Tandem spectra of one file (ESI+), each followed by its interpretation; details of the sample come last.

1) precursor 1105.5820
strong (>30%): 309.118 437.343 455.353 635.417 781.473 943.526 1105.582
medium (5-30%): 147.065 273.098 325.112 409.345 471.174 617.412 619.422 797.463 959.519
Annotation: Tentatively CC1OC(OC2C(CO)OC(OC3CCC4(C)C(CCC5(C)C4CC=C4C6CC(C)(C)CCC6(C(=O)OC6OC(COC7OC(CO)C(O)C(O)C7O)C(O)C(O)C6O)CCC45C)C3(C)CO)C(O)C2O)C(O)C(O)C1O or a related isomer (C54H88O23, [M+H]+).
Possible structures for C54H88O23 [M+H]+ (probability): 0.07 CC1OC(OC2C(CO)OC(OCC3OC(OC(=O)C45CCC(C)(C)CC4C4=CCC6C7(C)CCC(OC8OC(CO)C(O)C(O)C8O)C(C)(CO)C7CCC6(C)C4(C)CC5)C(O)C(O)C3O)C(O)C2O)C(O)C(O)C1O; 0.07 CC1OC(OC2C(CO)OC(OC3CCC4(C)C(CCC5(C)C4CC=C4C6CC(C)(C)CCC6(C(=O)OC6OC(COC7OC(CO)C(O)C(O)C7O)C(O)C(O)C6O)CCC45C)C3(C)CO)C(O)C2O)C(O)C(O)C1O; 0.86 other
Peak assignments: 1105.582 precursor; 959.519 C48H79O19+ (loss of C6H10O4); 943.526 C48H79O18+ (loss of C6H10O5); 781.473 C42H69O13+; 635.417 C36H59O9+; 619.422 C36H59O8+; 617.412 C29H61O13+; 455.353 C30H47O3+; 437.343 C30H45O2+; 325.112 C12H21O10+; 309.118 C12H21O9+; 273.098 C12H17O7+; 147.065 C6H11O4+

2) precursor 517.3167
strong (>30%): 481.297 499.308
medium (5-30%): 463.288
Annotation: Likely Ganoderic acid B, CC(CC(=O)CC(C)C1CC(=O)C2(C)C3=C(C(=O)CC12C)C1(C)CCC(O)C(C)(C)C1CC3O)C(=O)O (C30H44O7, [M+H]+).
Possible structures for C30H44O7 [M+H]+ (probability): 0.84 Ganoderic acid B, CC(CC(=O)CC(C)C1CC(=O)C2(C)C3=C(C(=O)CC12C)C1(C)CCC(O)C(C)(C)C1CC3O)C(=O)O; 0.16 other
Peak assignments: 499.308 C30H43O6+ (loss of H2O); 481.297 C30H41O5+ (loss of 2 H2O)

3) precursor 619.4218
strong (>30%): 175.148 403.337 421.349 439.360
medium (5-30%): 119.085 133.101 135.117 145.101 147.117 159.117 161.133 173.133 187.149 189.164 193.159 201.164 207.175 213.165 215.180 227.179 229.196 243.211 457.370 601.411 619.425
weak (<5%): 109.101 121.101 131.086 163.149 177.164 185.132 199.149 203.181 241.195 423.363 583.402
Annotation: Likely formula C36H58O8 ([M+H]+, ion C36H59O8+).
Peak assignments: 619.425 precursor; 601.411 C36H57O7+ (loss of H2O); 457.370 C30H49O3+ (loss of C6H10O5); 439.360 C30H47O2+ (loss of C6H12O6); 423.363 C30H47O+ (loss of C6H12O7); 421.349 C30H45O+ (loss of C6H14O7); 243.211 C18H27+; 241.195 C18H25+; 229.196 C17H25+; 227.179 C17H23+; 215.180 C16H23+; 213.165 C16H21+; 207.175 C14H23O+; 203.181 C15H23+; 201.164 C15H21+; 199.149 C15H19+; 193.159 C13H21O+; 189.164 C14H21+; 187.149 C14H19+; 175.148 C13H19+; 173.133 C13H17+; 161.133 C12H17+; 159.117 C12H15+; 147.117 C11H15+; 145.101 C11H13+; 135.117 C10H15+; 133.101 C10H13+; 121.101 C9H13+; 119.085 C9H11+
